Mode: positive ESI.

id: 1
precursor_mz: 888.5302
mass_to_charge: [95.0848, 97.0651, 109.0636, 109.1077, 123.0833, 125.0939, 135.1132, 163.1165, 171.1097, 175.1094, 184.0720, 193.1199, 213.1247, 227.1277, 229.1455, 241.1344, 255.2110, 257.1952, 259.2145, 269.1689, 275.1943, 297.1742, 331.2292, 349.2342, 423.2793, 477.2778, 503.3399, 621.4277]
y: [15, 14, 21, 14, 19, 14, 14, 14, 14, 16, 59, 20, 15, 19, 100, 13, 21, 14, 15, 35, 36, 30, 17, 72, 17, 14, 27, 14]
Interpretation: By mass alone: 95.0848 C7H11+. Eluted at 263 s.

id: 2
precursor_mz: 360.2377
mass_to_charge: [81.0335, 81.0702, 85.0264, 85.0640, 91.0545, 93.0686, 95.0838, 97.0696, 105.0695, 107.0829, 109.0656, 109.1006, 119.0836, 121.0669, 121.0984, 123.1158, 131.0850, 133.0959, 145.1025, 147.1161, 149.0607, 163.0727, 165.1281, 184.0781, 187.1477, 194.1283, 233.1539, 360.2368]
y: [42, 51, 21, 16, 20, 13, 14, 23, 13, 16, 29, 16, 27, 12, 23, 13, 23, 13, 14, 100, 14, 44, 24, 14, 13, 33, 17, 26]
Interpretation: By mass alone: 147.1161 C11H15+, 133.0959 C5H13N2O2+, 131.0850 C10H11+, 123.1158 C9H15+, 109.1006 C8H13+, 105.0695 C8H9+, 93.0686 C7H9+, 81.0335 C5H5O+. Eluted at 264 s.

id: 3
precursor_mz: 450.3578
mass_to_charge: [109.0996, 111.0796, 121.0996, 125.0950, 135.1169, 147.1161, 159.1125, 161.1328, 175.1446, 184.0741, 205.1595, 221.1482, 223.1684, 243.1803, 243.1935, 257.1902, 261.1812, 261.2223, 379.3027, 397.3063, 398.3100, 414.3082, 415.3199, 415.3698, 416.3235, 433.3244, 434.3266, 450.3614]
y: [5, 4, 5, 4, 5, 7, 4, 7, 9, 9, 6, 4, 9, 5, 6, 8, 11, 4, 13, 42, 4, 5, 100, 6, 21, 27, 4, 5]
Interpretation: Mass differences fit H2O + NH3 to 415.3199. By mass alone: 147.1161 C11H15+. Eluted at 265 s.

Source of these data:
Species: Euphorbia acanthothamnos
Mass spectrometer: maXis
Extract: ethyl acetate then acetonitrile
Material: whole plant, pooled specimens
Method: LC-MS/MS reverse phase C18, ESI positive, qTOF maXis II
Setting: botanical garden greenhouse
Data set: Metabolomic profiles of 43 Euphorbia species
Keywords: Euphorbia, LC-MS
